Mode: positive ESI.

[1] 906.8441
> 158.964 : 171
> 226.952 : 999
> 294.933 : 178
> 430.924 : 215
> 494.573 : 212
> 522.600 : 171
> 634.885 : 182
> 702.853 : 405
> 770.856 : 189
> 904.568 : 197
Best ion formula, uncertain: C57H112NO6+. A better scan would help confirm this. Much of the strong signal is not assigned to this ion. Eluted at 716 s.

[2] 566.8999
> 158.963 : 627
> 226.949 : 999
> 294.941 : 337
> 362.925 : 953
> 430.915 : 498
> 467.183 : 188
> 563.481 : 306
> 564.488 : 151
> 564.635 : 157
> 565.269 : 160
Likely inorganic or metal-containing ion. A better scan would help confirm this. Estimated probability 0.58. Eluted at 717 s.

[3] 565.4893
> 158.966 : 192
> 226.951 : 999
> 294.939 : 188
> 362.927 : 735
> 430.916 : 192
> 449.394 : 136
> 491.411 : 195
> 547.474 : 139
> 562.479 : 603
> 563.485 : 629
Best ion formula, uncertain: C35H65O5+. A better scan would help confirm this. Much of the strong signal is not assigned to this ion. Eluted at 719 s.

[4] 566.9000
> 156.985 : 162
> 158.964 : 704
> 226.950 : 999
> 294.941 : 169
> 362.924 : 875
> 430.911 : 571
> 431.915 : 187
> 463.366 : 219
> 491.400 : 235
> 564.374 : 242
Likely inorganic or metal-containing ion. A better scan would help confirm this. Estimated probability 0.53. Eluted at 722 s.

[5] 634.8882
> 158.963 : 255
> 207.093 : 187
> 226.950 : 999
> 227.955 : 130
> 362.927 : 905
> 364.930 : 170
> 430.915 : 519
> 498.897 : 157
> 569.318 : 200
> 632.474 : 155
Likely inorganic or metal-containing ion. A better scan would help confirm this. Estimated probability 0.66. Eluted at 722 s.

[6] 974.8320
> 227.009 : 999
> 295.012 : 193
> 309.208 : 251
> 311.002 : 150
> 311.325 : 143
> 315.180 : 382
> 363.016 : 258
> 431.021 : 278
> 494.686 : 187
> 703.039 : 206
Best ion formula, uncertain: C58H113NNaO8+. This ion alone may not settle the call. Eluted at 729 s.

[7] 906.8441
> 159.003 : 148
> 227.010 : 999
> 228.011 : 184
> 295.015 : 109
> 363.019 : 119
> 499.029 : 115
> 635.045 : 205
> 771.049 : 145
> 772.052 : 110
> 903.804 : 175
Best ion formula, uncertain: C57H112NO6+. A better scan would help confirm this. Much of the strong signal is not assigned to this ion. Eluted at 746 s.

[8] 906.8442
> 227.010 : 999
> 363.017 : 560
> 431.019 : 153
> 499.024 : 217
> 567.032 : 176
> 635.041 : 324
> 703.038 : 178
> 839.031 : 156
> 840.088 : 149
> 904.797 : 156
Best ion formula, uncertain: C57H112NO6+. A better scan would help confirm this. Much of the strong signal is not assigned to this ion. Eluted at 747 s.

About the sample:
Sample origin: Cyanobacteria
Mass spectrometer: maXis
Preparation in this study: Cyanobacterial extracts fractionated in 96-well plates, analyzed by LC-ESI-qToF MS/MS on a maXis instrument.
Method: LC-ESI-qToF MS/MS, maXis
Data set: Cyanobacteria
MassIVE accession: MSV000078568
